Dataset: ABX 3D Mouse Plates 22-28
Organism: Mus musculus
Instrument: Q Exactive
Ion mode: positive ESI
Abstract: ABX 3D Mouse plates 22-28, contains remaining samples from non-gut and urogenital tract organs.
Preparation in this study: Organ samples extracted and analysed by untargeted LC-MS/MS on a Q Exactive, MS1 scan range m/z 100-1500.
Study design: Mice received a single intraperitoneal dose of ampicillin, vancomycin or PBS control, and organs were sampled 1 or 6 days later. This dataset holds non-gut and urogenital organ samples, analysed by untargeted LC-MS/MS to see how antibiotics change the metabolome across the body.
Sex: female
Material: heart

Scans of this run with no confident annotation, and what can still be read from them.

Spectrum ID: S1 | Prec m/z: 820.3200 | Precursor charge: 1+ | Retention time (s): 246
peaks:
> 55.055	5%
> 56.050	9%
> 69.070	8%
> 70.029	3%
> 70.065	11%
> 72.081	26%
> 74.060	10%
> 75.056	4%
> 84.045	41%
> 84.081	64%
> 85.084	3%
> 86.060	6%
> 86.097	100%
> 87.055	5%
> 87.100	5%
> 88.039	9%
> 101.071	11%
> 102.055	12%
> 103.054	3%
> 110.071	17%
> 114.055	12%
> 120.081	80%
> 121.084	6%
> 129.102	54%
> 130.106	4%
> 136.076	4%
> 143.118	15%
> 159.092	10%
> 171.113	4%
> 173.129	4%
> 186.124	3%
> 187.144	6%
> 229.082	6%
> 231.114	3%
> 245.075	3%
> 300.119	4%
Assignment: Small ions: 159.092 C10H11N2+, 143.118 C7H15N2O+, 129.102 C6H13N2O+, 120.081 C8H10N+, 114.055 C5H8NO2+, 110.071 C5H8N3+, 102.055 C4H8NO2+, 101.071 C4H9N2O+, 88.039 C3H6NO2+, 87.055 C3H7N2O+, 86.097 C5H12N+, 86.060 C4H8NO+, 84.081 C5H10N+, 84.045 C4H6NO+, 74.060 C3H8NO+, 72.081 C4H10N+, 70.065 C4H8N+, 69.070 C5H9+, 56.050 C3H6N+. Possible markers: 120.081 (phenylalanine immonium), 110.071 (histidine immonium), 86.097 (leucine or isoleucine immonium).

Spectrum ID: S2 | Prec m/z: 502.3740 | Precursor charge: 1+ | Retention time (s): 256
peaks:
> 53.070	4%
> 60.081	20% (C3H10N+)
> 61.032	3%
> 69.070	4%
> 71.086	19% (C5H11+)
> 79.054	4% (C6H7+)
> 81.070	15% (C6H9+)
> 85.029	100% (C4H5O2+)
> 85.967	4%
> 95.086	19% (C7H11+)
> 99.081	9% (C6H11O+)
> 110.119	5%
> 121.102	7% (C9H13+)
> 135.117	6% (C10H15+)
> 144.103	5% (C7H14NO2+)
> 291.307	4%
> 309.985	4%
> 452.517	6%
> 502.373	89% (C27H52NO7+ precursor)
Assignment: Tentative composition C27H52NO7+. (p = 0.76).
Structure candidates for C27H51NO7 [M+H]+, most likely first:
  0.37 CCCCCC(O)CCC1C(O)CC(O)C1CCCCCCC(=O)OC(CC(=O)[O-])C[N+](C)(C)C
  0.63 other

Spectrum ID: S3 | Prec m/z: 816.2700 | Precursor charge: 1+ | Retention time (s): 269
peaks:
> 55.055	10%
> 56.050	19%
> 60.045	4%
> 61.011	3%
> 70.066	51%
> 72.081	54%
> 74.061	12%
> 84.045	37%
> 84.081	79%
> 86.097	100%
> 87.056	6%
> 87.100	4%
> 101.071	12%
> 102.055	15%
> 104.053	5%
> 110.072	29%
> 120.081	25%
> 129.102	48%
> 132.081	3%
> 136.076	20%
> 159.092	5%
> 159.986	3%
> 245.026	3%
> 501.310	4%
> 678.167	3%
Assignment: Small ions: 136.076 C8H10NO+, 129.102 C6H13N2O+, 120.081 C8H10N+, 110.072 C5H8N3+, 102.055 C4H8NO2+, 101.071 C4H9N2O+, 87.056 C3H7N2O+, 86.097 C5H12N+, 84.081 C5H10N+, 84.045 C4H6NO+, 74.061 C3H8NO+, 72.081 C4H10N+, 70.066 C4H8N+, 56.050 C3H6N+, 55.055 C4H7+. Possible markers: 136.076 (tyrosine immonium), 120.081 (phenylalanine immonium), 110.072 (histidine immonium).

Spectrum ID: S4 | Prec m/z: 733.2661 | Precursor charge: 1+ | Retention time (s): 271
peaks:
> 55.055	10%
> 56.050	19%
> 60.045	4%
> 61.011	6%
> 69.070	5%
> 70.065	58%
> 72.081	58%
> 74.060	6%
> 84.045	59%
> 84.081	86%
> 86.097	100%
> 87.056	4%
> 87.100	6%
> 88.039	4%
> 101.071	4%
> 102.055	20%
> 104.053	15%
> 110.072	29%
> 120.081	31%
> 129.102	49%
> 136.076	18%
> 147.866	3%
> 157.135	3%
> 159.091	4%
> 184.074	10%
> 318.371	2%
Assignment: Small ions: 136.076 C8H10NO+, 129.102 C6H13N2O+, 120.081 C8H10N+, 110.072 C5H8N3+, 102.055 C4H8NO2+, 86.097 C5H12N+, 84.081 C5H10N+, 84.045 C4H6NO+, 74.060 C3H8NO+, 72.081 C4H10N+, 70.065 C4H8N+, 69.070 C5H9+, 56.050 C3H6N+, 55.055 C4H7+. Possible markers: 136.076 (tyrosine immonium), 120.081 (phenylalanine immonium), 110.072 (histidine immonium).

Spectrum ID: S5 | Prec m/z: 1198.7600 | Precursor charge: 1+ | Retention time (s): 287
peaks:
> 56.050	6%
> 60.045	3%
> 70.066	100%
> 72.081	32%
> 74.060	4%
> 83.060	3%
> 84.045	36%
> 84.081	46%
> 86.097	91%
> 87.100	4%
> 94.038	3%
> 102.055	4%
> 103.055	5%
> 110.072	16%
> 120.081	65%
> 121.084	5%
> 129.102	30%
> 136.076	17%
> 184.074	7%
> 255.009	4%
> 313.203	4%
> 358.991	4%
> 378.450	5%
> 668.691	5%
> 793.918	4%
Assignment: Small ions: 136.076 C8H10NO+, 120.081 C8H10N+, 110.072 C5H8N3+, 86.097 C5H12N+, 84.081 C5H10N+, 84.045 C4H6NO+, 72.081 C4H10N+, 70.066 C4H8N+, 56.050 C3H6N+. Possible markers: 136.076 (tyrosine immonium), 120.081 (phenylalanine immonium), 110.072 (histidine immonium).

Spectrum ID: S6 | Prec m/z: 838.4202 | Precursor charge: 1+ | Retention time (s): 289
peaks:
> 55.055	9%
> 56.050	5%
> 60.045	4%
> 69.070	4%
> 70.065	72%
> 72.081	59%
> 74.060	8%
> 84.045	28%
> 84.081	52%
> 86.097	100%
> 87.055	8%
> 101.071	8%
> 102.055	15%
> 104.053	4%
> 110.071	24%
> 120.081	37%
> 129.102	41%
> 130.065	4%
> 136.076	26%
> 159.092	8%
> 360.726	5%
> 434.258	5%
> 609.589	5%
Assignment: Small ions: 159.092 C10H11N2+, 136.076 C8H10NO+, 129.102 C6H13N2O+, 120.081 C8H10N+, 110.071 C5H8N3+, 102.055 C4H8NO2+, 101.071 C4H9N2O+, 87.055 C3H7N2O+, 86.097 C5H12N+, 84.081 C5H10N+, 84.045 C4H6NO+, 74.060 C3H8NO+, 72.081 C4H10N+, 70.065 C4H8N+, 56.050 C3H6N+, 55.055 C4H7+. Possible markers: 136.076 (tyrosine immonium), 120.081 (phenylalanine immonium), 110.071 (histidine immonium).

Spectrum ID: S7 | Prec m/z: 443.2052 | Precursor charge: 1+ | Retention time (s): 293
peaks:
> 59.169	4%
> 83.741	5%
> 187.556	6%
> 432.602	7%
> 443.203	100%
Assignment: Tentative composition C23H32NaO7+. This scan alone may not settle the call.

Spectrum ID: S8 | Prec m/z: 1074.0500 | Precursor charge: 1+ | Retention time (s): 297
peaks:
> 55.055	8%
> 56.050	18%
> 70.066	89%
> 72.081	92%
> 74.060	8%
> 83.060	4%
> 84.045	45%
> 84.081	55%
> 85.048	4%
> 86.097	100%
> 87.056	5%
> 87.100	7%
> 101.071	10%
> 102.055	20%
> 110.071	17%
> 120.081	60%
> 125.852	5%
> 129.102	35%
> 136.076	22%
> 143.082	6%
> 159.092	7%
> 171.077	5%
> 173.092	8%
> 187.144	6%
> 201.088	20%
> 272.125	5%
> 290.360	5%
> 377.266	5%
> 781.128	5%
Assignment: Small ions: 173.092 C7H13N2O3+, 159.092 C10H11N2+, 136.076 C8H10NO+, 129.102 C6H13N2O+, 120.081 C8H10N+, 110.071 C5H8N3+, 102.055 C4H8NO2+, 101.071 C4H9N2O+, 87.056 C3H7N2O+, 86.097 C5H12N+, 84.081 C5H10N+, 84.045 C4H6NO+, 74.060 C3H8NO+, 72.081 C4H10N+, 70.066 C4H8N+, 56.050 C3H6N+, 55.055 C4H7+. Possible markers: 136.076 (tyrosine immonium), 120.081 (phenylalanine immonium), 110.071 (histidine immonium).

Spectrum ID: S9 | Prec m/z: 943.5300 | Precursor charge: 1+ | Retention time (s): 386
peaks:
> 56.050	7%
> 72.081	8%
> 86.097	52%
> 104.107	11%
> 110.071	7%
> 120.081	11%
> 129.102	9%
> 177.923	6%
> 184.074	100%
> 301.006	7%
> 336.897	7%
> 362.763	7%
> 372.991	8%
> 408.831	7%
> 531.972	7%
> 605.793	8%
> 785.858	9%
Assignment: Small ions: 129.102 C6H13N2O+, 120.081 C8H10N+, 110.071 C5H8N3+, 104.107 C5H14NO+, 86.097 C5H12N+, 72.081 C4H10N+, 56.050 C3H6N+.

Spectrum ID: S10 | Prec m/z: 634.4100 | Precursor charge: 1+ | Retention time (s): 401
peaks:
> 81.070	4%
> 86.097	14% (C5H12N+)
> 125.000	4% (C2H6O4P+)
> 151.075	4% (C9H11O2+)
> 184.074	100% (C5H15NO4P+)
> 264.269	14% (C18H34N+)
> 271.119	4%
> 474.025	4%
> 619.461	5%
Assignment: A weak lead: PC 24:2;O, C32H60NO9P, [M+H]+. (p = 0.93)

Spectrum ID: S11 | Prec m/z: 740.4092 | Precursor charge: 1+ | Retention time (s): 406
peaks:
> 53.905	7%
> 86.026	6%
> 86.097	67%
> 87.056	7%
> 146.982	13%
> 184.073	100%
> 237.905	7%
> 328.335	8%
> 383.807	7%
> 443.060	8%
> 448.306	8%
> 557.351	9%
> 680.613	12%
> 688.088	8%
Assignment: Small ions: 87.056 C3H7N2O+, 86.097 C5H12N+.

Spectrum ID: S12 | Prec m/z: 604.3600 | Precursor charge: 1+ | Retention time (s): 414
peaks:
> 57.070	17% (C4H9+)
> 61.036	3%
> 67.055	3%
> 69.070	4%
> 71.086	6% (C5H11+)
> 79.054	13% (C6H7+)
> 81.070	14% (C6H9+)
> 83.086	7% (C6H11+)
> 85.028	14% (C4H5O2+)
> 85.101	5% (C6H13+)
> 86.097	13% (C5H12N+)
> 95.086	14% (C7H11+)
> 97.101	3%
> 104.107	15% (C5H14NO+)
> 109.065	99% (C7H9O+)
> 109.101	6% (C8H13+)
> 123.081	4% (C8H11O+)
> 124.999	3%
> 133.065	13% (C9H9O+)
> 151.076	30% (C9H11O2+)
> 169.086	17% (C9H13O3+)
> 184.074	55% (C5H15NO4P+)
> 225.112	17% (C12H17O4+)
> 268.081	4%
> 313.273	21% (C19H37O3+)
> 452.780	4%
> 463.342	100% (C28H47O5+ (loss of C2H8NO4P))
> 464.346	13%
> 557.917	4%
Assignment: Tentative composition C30H55NO9P+. (p = 0.76)

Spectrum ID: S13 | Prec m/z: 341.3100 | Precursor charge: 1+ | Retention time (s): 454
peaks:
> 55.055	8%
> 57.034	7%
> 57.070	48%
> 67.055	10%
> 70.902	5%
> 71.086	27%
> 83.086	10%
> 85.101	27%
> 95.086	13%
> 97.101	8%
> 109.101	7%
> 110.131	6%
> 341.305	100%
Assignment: Small ions: 109.101 C8H13+, 97.101 C7H13+, 95.086 C7H11+, 85.101 C6H13+, 83.086 C6H11+, 71.086 C5H11+, 57.070 C4H9+, 57.034 C3H5O+, 55.055 C4H7+.

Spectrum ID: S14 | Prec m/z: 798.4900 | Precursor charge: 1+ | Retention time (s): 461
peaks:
> 86.097	16% (C5H12N+)
> 125.000	6% (C2H6O4P+)
> 184.073	100% (C5H15NO4P+)
> 252.269	2%
> 264.269	12% (C18H34N+)
> 265.273	12%
> 395.804	2%
Assignment: Tentative composition C42H73NO11P+. (p = 0.70)

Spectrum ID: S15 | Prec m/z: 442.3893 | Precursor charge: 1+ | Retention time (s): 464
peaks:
> 60.081	16% (C3H10N+)
> 85.029	100% (C4H5O2+)
> 109.101	4%
> 184.073	8%
> 199.791	5%
> 243.058	4%
> 311.809	4%
> 418.220	4%
> 442.387	41% (C26H52NO4+ precursor)
Assignment: Probably CAR 19:0, C26H51NO4, as [M+H]+. (p = 0.88)

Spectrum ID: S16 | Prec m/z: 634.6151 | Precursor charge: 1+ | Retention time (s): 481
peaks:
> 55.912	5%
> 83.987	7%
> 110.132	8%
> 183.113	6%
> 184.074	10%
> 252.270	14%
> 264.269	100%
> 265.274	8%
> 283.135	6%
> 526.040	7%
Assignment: Tentative formulas, best first: C41H80NO3+, score 0.38.

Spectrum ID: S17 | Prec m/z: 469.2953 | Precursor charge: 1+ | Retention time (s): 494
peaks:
> 66.027	5%
> 70.990	6%
> 81.070	12% (C6H9+)
> 95.086	11% (C7H11+)
> 119.944	6%
> 197.081	100% (C10H13O4+)
> 237.113	6% (C13H17O4+)
Assignment: Tentative composition C29H41O5+. (p = 0.50)

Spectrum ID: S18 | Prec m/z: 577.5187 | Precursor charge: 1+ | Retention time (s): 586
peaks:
> 57.070	39% (C4H9+)
> 67.055	14% (C5H7+)
> 69.070	15% (C5H9+)
> 71.086	16% (C5H11+)
> 81.070	31% (C6H9+)
> 82.065	6%
> 83.086	15% (C6H11+)
> 85.101	10% (C6H13+)
> 93.070	8% (C7H9+)
> 95.086	45% (C7H11+)
> 97.101	13% (C7H13+)
> 109.101	27% (C8H13+)
> 135.117	10% (C10H15+)
> 264.268	53%
> 265.272	8%
> 283.283	7%
> 292.300	100%
> 293.303	33%
> 400.431	8%
> 507.882	8%
> 577.516	13% (C37H69O4+ precursor)
Assignment: Tentative composition C37H69O4+. (p = 0.77)
